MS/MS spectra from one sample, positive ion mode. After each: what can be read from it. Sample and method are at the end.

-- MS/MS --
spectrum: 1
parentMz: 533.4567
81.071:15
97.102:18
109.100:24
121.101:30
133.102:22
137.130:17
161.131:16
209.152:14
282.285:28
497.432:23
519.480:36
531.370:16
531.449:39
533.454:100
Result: Ion formula probably C34H61O4+. Observed at 12.3 min.

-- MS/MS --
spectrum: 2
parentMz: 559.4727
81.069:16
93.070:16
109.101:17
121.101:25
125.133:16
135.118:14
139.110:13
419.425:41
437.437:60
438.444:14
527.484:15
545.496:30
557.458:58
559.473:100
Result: Ion formula probably C36H63O4+. Observed at 12.3 min.

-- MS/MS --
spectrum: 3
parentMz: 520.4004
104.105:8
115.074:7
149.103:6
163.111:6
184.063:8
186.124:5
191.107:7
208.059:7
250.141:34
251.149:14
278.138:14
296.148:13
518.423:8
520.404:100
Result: By mass alone: 163.111 C11H15O+. Observed at 12.3 min.

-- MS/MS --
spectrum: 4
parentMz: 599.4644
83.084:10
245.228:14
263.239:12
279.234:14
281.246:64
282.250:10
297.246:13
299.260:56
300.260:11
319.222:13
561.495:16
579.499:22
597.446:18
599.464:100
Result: Ion formula probably C36H64NaO5+. This ion alone may not settle the call. Observed at 12.3 min.

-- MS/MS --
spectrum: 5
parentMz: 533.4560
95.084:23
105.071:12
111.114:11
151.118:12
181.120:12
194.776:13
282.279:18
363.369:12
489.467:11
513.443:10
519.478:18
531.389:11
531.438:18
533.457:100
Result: Ion formula probably C34H61O4+. This scan alone may not settle the call. Observed at 12.3 min.

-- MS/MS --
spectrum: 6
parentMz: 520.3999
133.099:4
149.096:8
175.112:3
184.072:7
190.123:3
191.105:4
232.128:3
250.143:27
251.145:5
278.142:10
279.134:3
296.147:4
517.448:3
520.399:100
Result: Ion formula probably C31H54NO5+. Observed at 12.3 min.
Peak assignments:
- m/z 149.096 C10H13O+
- m/z 175.112 C12H15O+
- m/z 184.072 C9H12O4+•
- m/z 190.123 C12H16NO+
- m/z 250.143 C14H20NO3+
- m/z 520.399 C31H54NO5+ (precursor)

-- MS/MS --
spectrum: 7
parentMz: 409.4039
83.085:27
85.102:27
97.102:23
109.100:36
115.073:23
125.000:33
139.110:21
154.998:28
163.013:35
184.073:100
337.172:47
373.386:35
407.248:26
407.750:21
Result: By mass alone: 97.102 C7H13+, 83.085 C6H11+. Observed at 12.3 min.

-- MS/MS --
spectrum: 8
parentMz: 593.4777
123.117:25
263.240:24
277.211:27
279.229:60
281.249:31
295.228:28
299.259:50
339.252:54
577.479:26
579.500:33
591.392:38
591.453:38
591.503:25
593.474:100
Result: Ion formula probably C36H65O6+. Observed at 12.3 min.

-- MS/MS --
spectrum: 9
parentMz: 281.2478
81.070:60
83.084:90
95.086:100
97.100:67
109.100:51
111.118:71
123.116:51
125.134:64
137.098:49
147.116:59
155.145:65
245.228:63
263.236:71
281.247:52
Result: Ion formula C18H33O2+; adduct and structure open. Observed at 12.4 min.

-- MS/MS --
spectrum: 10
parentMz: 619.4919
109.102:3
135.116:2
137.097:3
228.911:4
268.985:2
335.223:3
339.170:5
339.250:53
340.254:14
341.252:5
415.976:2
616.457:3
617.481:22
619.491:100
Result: Ion formula probably C36H68NaO6+. This scan alone may not settle the call. Observed at 12.4 min.
Peak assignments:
- m/z 135.116 C10H15+
- m/z 137.097 C9H13O+
- m/z 335.223 C20H31O4+
- m/z 339.250 C18H36NaO4+
- m/z 619.491 C36H68NaO6+ (precursor)

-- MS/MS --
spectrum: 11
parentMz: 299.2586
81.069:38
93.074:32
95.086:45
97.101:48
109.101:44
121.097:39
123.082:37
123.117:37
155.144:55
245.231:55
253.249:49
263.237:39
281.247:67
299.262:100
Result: Precursor loses H2O to 281.247, 2 H2O to 263.237. By mass alone: 109.101 C8H13+, 97.101 C7H13+. Observed at 12.4 min.

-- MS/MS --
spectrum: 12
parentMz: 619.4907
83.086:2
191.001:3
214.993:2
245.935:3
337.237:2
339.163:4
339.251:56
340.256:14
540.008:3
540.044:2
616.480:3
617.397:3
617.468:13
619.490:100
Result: Ion formula probably C36H68NaO6+. Observed at 12.4 min.
Peak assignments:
- m/z 337.237 C20H33O4+
- m/z 339.251 C18H36NaO4+
- m/z 619.490 C36H68NaO6+ (precursor)

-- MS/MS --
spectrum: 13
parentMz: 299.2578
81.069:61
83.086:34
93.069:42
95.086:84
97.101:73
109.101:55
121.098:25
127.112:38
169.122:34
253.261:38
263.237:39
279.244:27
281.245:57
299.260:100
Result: Precursor loses 2 H2O to 263.237. By mass alone: 109.101 C8H13+, 97.101 C7H13+, 95.086 C7H11+, 83.086 C6H11+. Observed at 12.4 min.

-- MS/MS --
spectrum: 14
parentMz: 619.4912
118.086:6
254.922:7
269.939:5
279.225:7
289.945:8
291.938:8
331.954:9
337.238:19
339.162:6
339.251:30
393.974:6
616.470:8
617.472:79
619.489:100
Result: Ion formula probably C36H68NaO6+. This scan alone may not settle the call. Observed at 12.4 min.

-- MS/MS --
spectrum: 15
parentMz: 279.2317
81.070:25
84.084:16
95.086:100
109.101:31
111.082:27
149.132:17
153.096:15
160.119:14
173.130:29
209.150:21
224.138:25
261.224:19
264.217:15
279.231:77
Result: Ion formula C18H31O2+; adduct and structure open. Observed at 12.5 min.

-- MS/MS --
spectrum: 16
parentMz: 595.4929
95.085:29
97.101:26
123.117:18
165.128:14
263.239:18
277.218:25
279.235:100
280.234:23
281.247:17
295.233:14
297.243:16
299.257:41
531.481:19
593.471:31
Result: Ion formula probably C36H67O6+. Observed at 12.5 min.

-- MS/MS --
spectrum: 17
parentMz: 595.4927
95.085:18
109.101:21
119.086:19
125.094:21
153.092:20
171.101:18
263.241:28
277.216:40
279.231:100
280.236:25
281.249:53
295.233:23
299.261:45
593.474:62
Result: Ion formula probably C36H67O6+. Observed at 12.5 min.

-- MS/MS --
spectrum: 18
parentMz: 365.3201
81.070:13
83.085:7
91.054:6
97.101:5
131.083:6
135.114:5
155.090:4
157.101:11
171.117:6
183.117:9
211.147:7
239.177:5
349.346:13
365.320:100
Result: Ion formula probably C27H41+. Observed at 12.5 min.

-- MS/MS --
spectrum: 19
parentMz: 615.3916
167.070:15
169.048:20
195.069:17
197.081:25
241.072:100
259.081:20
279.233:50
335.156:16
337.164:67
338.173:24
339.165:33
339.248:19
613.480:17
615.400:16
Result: By mass alone: 167.070 C9H11O3+. Observed at 12.5 min.

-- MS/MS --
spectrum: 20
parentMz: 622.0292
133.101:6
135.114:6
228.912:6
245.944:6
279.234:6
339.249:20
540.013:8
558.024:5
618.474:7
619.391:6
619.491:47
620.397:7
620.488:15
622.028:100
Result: By mass alone: 133.101 C10H13+. Observed at 12.5 min.

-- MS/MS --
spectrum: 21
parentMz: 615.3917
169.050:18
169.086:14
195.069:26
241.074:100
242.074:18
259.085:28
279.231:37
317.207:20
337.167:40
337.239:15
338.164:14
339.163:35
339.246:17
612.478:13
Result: Unknown. Observed at 12.5 min.

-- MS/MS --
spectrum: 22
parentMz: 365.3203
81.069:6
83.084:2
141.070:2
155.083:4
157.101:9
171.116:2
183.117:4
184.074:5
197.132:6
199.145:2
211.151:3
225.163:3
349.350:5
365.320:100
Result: By mass alone: 157.101 C12H13+, 141.070 C11H9+, 81.069 C6H9+. Observed at 12.5 min.

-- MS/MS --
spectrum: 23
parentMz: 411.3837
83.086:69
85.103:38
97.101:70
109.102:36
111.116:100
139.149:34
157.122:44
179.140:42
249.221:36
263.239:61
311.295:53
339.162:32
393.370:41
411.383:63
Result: Ion formula probably C26H51O3+. Observed at 12.6 min.

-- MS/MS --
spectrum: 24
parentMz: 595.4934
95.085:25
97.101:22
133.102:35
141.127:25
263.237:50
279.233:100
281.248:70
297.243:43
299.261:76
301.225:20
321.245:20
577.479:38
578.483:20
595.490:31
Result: Ion formula C36H67O6+; adduct and structure open. Observed at 12.6 min.

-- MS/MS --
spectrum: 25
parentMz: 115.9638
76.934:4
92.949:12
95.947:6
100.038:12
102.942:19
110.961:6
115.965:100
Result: Likely inorganic or metal-containing ion. Observed at 12.6 min.

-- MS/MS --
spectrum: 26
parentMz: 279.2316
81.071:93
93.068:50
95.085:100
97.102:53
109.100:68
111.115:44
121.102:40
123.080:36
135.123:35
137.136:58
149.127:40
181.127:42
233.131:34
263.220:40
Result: By mass alone: 121.102 C9H13+, 97.102 C7H13+, 95.085 C7H11+. Observed at 12.6 min.

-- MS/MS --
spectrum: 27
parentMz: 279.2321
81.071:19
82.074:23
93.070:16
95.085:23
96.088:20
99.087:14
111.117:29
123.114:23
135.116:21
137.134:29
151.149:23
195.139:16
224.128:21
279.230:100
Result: Ion formula C18H31O2+; adduct and structure open. Observed at 12.6 min.

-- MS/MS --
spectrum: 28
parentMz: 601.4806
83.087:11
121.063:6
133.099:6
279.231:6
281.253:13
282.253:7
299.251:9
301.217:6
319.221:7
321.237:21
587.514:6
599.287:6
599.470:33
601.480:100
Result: Ion formula C36H66NaO5+; adduct and structure open. This ion alone may not settle the call. Observed at 12.6 min.

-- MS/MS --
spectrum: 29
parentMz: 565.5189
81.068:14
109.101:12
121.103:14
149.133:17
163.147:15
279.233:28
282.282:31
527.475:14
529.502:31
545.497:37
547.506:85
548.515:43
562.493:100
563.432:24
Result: Ion formula probably C36H69O4+. Observed at 12.6 min.

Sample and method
Sample origin: Homo sapiens
Mass spectrometer: maXis 4G
Preparation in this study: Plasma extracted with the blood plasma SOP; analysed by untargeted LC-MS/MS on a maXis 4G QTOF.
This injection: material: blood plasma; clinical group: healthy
Dataset: Nobel twin study blood plasma
Keywords: blood, serum, twins, NAFLD, Cirrhosis
